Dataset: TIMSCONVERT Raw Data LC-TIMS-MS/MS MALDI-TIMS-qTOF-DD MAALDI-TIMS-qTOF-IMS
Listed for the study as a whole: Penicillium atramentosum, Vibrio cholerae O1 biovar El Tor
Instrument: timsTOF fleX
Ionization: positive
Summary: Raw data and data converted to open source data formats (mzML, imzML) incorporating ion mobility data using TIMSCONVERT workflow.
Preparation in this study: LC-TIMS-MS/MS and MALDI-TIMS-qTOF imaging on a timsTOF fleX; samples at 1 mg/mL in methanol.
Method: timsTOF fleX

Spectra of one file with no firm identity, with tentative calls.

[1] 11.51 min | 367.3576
++++ >50% | 107.0869 [C8H11+] / 95.0869 [C7H11+] / 97.1022 [C7H13+] / 109.1012 [C8H13+] / 349.3490 [C24H45O+ (H2O lost)] / 95.0884 / 149.1344
+++ 20-50% | 331.3397 / 97.1007 [C7H13+] / 153.1304
Assignment: Tentative composition C24H47O2+.

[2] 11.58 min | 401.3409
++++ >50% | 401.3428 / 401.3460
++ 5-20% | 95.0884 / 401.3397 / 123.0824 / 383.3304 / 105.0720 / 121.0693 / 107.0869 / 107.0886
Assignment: Tentative composition C27H45O2+.

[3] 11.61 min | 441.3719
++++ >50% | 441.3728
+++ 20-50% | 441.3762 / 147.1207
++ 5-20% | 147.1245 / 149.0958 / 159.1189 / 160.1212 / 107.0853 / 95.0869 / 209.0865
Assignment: Tentative composition C30H49O2+.

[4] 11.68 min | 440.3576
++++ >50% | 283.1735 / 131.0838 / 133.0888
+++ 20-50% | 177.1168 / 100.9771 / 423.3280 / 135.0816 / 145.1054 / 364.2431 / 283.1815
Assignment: Tentative composition C22H50NO7+. Some main peaks are unassigned, so the spectrum may be mixed.

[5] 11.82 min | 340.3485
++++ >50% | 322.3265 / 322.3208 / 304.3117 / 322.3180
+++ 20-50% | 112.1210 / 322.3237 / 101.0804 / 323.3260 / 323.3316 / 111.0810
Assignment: Tentative composition C22H44NO+. What was isolated is the M+2 isotope of that ion.

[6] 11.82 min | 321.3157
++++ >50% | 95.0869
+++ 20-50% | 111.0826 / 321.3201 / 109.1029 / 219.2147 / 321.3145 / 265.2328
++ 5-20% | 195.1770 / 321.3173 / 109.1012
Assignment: Tentative composition C22H41O+. Another ion of the same compound would help confirm this.

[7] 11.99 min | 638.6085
++++ >50% | 638.6067 / 638.6147 [C40H80NO4+ (precursor)]
+++ 20-50% | 638.6027 / 97.1022 [C7H13+]
++ 5-20% | 200.2408 / 311.2982 / 636.5995
Assignment: Tentative composition C40H80NO4+.

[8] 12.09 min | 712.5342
++++ >50% | 532.4766 [C34H62NO3+] / 694.5258 [C40H72NO8+ (H2O lost)] / 532.4729 [C34H62NO3+]
+++ 20-50% | 695.5298 / 694.5300 [C40H72NO8+ (H2O lost)] / 514.4575 / 695.5340 / 694.5341 / 532.4839 / 127.0409
Assignment: Tentative composition C40H74NO9+.

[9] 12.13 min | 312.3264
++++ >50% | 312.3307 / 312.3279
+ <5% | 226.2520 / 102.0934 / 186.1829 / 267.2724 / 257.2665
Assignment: Tentative composition C20H42NO+.

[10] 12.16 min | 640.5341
++++ >50% | 640.5369 [C34H74NO9+ (precursor)] / 640.5410 [C34H74NO9+ (precursor)]
++ 5-20% | 133.0870 / 623.5139 [C34H71O9+ (NH3 lost)] / 623.5100 [C34H71O9+ (NH3 lost)] / 133.0888 / 623.5060 [C34H71O9+ (NH3 lost)] / 624.5206 / 133.0852 / 623.5219
Assignment: Tentative composition C34H74NO9+.

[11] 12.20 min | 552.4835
++++ >50% | 535.4600 [C30H63O7+ (NH3 lost)] / 552.4872 [C30H66NO7+ (precursor)]
+++ 20-50% | 536.4623
++ 5-20% | 536.4697 / 133.0888 / 177.1126 / 283.1788 / 99.1183 [C7H15+] / 537.4694
Assignment: Tentative composition C30H66NO7+. This spectrum alone may not be enough to confirm it.
Possible structures for C30H62O7 [M+NH4]+ (probability): CCCCCCCCCCCCCCCCCCOCCOCCOCCOCCOCCOCCO (0.26); not listed (0.74)

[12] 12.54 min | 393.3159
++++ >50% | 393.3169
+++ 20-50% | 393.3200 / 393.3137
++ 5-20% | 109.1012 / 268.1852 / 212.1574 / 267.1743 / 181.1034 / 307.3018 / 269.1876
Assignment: Tentative composition C28H41O+.

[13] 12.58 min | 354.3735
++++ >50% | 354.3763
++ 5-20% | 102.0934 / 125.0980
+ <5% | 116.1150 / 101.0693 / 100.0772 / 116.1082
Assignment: Tentative composition C23H48NO+.

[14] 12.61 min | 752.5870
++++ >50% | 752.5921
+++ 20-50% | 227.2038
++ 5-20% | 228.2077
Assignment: Tentative composition C40H82NO11+.

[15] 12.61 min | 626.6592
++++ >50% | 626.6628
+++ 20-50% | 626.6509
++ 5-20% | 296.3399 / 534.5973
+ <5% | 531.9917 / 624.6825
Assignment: Ion C44H84N+, likely [M]+ of C44H84N; structure open.

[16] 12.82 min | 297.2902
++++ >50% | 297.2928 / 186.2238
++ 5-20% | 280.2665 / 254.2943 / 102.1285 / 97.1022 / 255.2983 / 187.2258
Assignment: Ion formula C18H37N2O+; adduct and structure open. A better scan would help confirm this.

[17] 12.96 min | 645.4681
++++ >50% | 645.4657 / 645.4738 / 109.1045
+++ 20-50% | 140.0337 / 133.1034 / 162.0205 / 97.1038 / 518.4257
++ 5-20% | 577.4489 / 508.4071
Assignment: Tentative composition C37H66NaO7+.

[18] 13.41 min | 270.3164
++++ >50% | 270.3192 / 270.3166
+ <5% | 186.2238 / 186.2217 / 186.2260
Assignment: Tentative composition C18H40N+. A better scan would help confirm this.

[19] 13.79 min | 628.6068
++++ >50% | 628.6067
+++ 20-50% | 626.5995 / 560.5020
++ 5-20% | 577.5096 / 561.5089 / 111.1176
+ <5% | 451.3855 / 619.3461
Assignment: Likely inorganic or metal-containing ion.

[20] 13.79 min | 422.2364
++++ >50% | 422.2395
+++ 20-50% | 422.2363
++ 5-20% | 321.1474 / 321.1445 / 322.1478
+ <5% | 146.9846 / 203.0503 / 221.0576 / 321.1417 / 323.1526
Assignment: Ion formula C18H39NaO7P+; adduct and structure open. What was isolated is the M+1 isotope of that ion.

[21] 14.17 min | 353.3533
++++ >50% | 353.3537 [C22H45N2O+ (precursor)] / 353.3567 [C22H45N2O+ (precursor)]
++ 5-20% | 310.3454 [C21H44N+ (HNCO lost)] / 97.1022 [C7H13+] / 115.0905 / 99.1167 [C7H15+] / 336.3318 / 296.2556 / 156.1390 [C9H18NO+]
+ <5% | 315.0932
Assignment: Tentative composition C22H45N2O+.

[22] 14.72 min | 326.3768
++++ >50% | 326.3792 [C22H48N+ (precursor)]
+++ 20-50% | 326.3735
++ 5-20% | 186.2217 [C12H28N+] / 326.3763 [C22H48N+ (precursor)] / 197.1157
+ <5% | 236.2652
Assignment: [M]+ of C22H48N; a weak lead is Didecyl-dimethylammonium, CCCCCCCCCC[N+](C)(C)CCCCCCCCCC or something close to it. Likely class: Organonitrogen compounds.
Possible structures for C22H48N [M]+ (probability): Didecyl-dimethylammonium, CCCCCCCCCC[N+](C)(C)CCCCCCCCCC (0.32); not listed (0.68)

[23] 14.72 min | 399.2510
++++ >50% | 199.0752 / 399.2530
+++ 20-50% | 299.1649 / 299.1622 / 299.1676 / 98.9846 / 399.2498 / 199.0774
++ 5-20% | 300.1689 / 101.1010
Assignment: Tentative composition C18H40O7P+.

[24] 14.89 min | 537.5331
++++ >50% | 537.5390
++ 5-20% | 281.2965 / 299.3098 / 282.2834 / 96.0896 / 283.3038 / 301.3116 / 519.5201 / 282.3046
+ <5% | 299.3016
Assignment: Tentative composition C34H69N2O2+. A better scan would help confirm this.
